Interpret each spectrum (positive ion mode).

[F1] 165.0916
119.086 <100> = C9H11+
84.961 <26>
147.085 <20>
165.094 <19>
141.048 <15>
91.055 <12> = C7H7+
150.053 <12>
129.070 <11> = C10H9+
130.020 <11>
121.014 <10>
Interpretation: Ion C10H13O2+, likely [M+H]+ of C10H12O2; structure open. Retention time: 3.0 min.

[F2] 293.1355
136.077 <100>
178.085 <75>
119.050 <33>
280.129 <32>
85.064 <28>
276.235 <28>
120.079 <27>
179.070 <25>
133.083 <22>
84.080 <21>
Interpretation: By mass alone: 84.080 C5H10N+. No formula scored well. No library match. Retention time: 3.1 min.

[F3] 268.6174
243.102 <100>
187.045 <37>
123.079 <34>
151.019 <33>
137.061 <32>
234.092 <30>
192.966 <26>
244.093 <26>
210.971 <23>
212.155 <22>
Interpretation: No formula scored well. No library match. Retention time: 4.3 min.

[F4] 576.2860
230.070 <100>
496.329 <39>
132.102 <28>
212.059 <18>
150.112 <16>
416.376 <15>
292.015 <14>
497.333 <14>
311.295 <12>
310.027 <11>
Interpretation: Mass differences fit SO3 to 496.329. By mass alone: 150.112 C6H16NO3+. No formula scored well. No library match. Retention time: 6.2 min.

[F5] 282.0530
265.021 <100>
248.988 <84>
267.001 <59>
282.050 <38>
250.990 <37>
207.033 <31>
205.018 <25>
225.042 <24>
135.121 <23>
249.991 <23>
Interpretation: No formula scored well. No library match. Retention time: 6.5 min.

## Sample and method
Species: Eggerthella lenta
Instrument: maXis
Preparation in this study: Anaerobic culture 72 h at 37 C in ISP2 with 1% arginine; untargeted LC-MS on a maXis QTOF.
Medium: ISP2 with 1% arginine
Time: 72 h
Setting: anaerobic, 37 C
Strain: 28B
Method: maXis
Title: UCSF E lenta cultures of 30 isolates
MassIVE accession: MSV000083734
